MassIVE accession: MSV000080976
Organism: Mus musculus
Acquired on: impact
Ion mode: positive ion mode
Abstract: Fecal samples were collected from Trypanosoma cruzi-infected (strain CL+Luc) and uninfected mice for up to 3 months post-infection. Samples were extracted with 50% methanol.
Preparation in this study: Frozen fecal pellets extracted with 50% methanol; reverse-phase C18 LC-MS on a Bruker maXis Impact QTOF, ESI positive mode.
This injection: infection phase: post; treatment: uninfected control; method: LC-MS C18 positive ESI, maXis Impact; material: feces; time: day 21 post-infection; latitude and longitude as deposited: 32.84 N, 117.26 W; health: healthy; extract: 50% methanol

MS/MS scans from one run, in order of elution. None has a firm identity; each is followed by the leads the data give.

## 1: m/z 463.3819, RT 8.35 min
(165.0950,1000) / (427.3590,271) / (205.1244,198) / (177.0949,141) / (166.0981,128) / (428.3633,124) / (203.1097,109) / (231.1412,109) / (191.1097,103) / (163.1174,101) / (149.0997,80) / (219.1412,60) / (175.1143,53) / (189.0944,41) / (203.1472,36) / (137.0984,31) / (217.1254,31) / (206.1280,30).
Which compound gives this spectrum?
Ion formula probably C29H51O4+. This ion alone may not settle the call. Much of the strong signal is not assigned to this ion.

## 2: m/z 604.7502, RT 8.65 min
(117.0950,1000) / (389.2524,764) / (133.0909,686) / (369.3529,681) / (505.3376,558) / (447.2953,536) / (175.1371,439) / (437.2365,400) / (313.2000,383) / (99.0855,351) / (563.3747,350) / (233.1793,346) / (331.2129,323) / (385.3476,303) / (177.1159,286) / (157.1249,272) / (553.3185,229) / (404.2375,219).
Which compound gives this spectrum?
Unknown.

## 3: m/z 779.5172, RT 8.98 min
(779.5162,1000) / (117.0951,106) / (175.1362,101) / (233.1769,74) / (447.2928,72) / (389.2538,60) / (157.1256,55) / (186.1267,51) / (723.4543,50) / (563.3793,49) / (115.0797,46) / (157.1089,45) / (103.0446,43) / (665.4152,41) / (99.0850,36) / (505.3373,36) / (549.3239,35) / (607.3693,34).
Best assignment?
Neutral losses: C4H8 to 723.4543.
